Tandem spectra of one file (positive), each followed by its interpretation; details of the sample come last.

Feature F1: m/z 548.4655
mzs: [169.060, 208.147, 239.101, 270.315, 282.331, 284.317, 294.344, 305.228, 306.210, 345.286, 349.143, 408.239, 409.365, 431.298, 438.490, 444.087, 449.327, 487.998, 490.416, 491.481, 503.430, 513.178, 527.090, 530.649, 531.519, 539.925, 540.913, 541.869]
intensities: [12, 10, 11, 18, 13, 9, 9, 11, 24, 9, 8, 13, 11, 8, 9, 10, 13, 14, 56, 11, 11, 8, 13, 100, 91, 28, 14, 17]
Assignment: Tentative composition C34H62NO4+. This scan alone may not settle the call. Much of the strong signal is not assigned to this ion. Retention 4944 s.

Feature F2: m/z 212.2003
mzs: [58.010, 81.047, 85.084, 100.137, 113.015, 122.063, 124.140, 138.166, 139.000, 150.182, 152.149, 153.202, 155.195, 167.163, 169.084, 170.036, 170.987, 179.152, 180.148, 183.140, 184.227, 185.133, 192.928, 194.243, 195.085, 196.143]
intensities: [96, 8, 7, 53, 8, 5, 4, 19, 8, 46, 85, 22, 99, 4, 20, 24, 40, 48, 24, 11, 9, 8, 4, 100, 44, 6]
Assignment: Tentative composition C13H26NO+. Much of the strong signal is not assigned to this ion. Retention 4945 s.

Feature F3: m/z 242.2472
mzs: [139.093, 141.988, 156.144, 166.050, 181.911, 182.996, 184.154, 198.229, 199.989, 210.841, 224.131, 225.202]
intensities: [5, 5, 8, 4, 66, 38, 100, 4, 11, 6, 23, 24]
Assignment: Tentative composition C15H32NO+. This scan alone may not settle the call. Much of the strong signal is not assigned to this ion. Retention 4951 s.

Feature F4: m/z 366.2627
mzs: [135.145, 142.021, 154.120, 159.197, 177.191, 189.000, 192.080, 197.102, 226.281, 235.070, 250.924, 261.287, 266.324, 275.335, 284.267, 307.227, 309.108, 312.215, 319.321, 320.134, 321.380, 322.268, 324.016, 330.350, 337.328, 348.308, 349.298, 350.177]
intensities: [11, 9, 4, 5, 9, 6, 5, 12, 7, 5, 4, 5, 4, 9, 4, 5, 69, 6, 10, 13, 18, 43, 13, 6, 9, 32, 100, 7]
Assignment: Tentative composition C21H36NO4+. Much of the strong signal is not assigned to this ion. Retention 4953 s.

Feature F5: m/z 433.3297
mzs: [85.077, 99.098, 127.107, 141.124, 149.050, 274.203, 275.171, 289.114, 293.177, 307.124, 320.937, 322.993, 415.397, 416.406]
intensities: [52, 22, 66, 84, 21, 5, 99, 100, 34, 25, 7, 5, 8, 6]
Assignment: Tentative composition C27H45O4+. This scan alone may not settle the call. Much of the strong signal is not assigned to this ion. Retention 4955 s.

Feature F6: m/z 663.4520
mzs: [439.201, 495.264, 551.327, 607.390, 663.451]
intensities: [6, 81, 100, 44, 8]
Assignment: Likely Tris(2,4-di-tert-butylphenyl)phosphate, CC(C)(C)c1ccc(OP(=O)(Oc2ccc(C(C)(C)C)cc2C(C)(C)C)Oc2ccc(C(C)(C)C)cc2C(C)(C)C)c(C(C)(C)C)c1 or a close isomer (C42H63O4P, [M+H]+). (p = 0.75). Retention 4957 s.
Chance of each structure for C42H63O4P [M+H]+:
Tris(2,4-di-tert-butylphenyl)phosphate, CC(C)(C)c1ccc(OP(=O)(Oc2ccc(C(C)(C)C)cc2C(C)(C)C)Oc2ccc(C(C)(C)C)cc2C(C)(C)C)c(C(C)(C)C)c1: 43%
tris(3,5-ditert-butylphenyl) phosphate, CC(C)(C)c1cc(OP(=O)(Oc2cc(C(C)(C)C)cc(C(C)(C)C)c2)Oc2cc(C(C)(C)C)cc(C(C)(C)C)c2)cc(C(C)(C)C)c1: 4%
other: 53%
Annotated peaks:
439.201: C26H32O4P+
495.264: C30H40O4P+
551.327: C34H48O4P+
607.390: C38H56O4P+ (loss of C4H8)
663.451: precursor

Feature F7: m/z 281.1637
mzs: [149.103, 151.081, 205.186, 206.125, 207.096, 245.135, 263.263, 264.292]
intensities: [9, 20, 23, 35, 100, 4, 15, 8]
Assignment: Tentative composition C18H21N2O+. This scan alone may not settle the call. Much of the strong signal is not assigned to this ion. Retention 4963 s.

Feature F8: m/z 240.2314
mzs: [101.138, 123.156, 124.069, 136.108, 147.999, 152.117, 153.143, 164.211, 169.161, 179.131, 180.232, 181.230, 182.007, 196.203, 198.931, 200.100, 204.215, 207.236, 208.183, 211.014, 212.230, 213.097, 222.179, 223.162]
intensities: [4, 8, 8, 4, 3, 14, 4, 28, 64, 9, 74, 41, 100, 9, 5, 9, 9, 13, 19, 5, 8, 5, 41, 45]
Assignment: Tentative composition C15H30NO+. Much of the strong signal is not assigned to this ion. Retention 4964 s.

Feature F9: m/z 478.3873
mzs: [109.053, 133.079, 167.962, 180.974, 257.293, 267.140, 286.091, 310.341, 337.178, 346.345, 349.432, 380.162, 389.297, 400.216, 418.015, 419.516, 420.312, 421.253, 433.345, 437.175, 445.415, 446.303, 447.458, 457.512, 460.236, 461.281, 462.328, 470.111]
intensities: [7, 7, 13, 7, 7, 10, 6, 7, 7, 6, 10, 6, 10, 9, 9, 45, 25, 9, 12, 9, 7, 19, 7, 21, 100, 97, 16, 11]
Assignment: Tentative composition C29H52NO4+. Much of the strong signal is not assigned to this ion. Retention 4969 s.

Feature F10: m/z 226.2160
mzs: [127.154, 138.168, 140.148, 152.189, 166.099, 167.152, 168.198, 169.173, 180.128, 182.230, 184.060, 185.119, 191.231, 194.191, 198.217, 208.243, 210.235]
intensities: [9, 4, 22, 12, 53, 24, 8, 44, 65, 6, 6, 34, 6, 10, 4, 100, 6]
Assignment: Tentative composition C14H28NO+. Another ion of the same compound would help confirm this. Much of the strong signal is not assigned to this ion. Retention 4972 s.

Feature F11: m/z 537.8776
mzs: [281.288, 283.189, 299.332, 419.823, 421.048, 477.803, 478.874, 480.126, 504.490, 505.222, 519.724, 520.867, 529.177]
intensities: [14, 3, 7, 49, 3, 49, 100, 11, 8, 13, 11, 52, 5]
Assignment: Likely inorganic or metal-containing ion. This scan alone may not settle the call. (p = 0.78). Retention 4977 s.

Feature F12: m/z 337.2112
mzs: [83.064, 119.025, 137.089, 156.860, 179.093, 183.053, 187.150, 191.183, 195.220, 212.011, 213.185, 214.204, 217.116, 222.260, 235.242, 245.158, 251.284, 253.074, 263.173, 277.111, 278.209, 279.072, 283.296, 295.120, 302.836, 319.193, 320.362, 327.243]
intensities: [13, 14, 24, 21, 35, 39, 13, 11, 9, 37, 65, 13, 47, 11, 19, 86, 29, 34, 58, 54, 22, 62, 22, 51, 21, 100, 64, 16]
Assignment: Tentative composition C18H29N2O4+. Much of the strong signal is not assigned to this ion. Retention 4981 s.

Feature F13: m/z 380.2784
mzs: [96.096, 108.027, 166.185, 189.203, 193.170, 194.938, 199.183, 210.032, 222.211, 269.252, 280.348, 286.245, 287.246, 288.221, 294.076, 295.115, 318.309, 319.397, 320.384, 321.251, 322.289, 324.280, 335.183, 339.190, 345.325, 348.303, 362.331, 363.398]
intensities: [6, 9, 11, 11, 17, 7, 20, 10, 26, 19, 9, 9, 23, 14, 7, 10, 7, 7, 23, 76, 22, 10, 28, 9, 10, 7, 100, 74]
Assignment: Tentative composition C22H38NO4+. This scan alone may not settle the call. Much of the strong signal is not assigned to this ion. Retention 4987 s.

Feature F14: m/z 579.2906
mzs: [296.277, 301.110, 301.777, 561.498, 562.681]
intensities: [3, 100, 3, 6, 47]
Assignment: Tentative composition C32H44NaO8+. This scan alone may not settle the call. Much of the strong signal is not assigned to this ion. Retention 5005 s.

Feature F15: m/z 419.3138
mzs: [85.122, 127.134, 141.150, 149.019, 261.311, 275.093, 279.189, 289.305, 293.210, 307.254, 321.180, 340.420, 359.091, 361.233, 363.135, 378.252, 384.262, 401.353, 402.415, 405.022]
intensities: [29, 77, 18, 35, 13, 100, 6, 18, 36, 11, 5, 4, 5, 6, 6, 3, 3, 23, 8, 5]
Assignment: Tentative composition C26H43O4+. This scan alone may not settle the call. Much of the strong signal is not assigned to this ion. Retention 5006 s.

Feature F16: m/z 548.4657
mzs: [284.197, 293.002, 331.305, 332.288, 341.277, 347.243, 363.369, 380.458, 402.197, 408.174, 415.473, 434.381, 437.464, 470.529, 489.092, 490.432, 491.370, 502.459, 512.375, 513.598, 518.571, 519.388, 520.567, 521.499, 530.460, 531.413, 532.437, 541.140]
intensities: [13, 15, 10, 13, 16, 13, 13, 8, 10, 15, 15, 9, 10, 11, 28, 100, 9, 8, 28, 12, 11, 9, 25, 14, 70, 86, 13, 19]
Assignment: Tentative composition C34H62NO4+. Much of the strong signal is not assigned to this ion. Retention 5009 s.

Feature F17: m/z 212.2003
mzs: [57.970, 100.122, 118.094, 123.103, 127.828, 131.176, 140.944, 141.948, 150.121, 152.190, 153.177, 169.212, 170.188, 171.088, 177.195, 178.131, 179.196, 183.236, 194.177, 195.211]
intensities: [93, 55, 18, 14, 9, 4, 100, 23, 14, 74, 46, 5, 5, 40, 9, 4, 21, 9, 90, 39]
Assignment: Tentative composition C13H26NO+. Much of the strong signal is not assigned to this ion. Retention 5010 s.

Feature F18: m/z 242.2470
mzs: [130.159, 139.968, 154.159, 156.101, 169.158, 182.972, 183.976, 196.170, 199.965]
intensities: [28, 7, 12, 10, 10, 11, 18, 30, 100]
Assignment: Small ions: 154.159 C10H20N+, 130.159 C8H20N+. Retention 5012 s.

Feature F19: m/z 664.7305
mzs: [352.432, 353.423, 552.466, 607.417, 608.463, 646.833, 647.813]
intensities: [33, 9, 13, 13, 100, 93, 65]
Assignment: Likely inorganic or metal-containing ion. (p = 0.80). Retention 5022 s.

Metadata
Sample origin: Homo sapiens
Mass spectrometer: LTQ Orbitrap Velos
Preparation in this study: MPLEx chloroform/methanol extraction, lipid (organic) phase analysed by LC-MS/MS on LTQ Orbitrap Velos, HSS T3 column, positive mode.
Sample metadata: extract: MPLEx chloroform phase (lipids); material: primary human microvascular endothelial cells; treatment: mock infection; time: 0 h; method: lipidomics, positive mode, HSS T3 column, LTQ Orbitrap Velos
Study: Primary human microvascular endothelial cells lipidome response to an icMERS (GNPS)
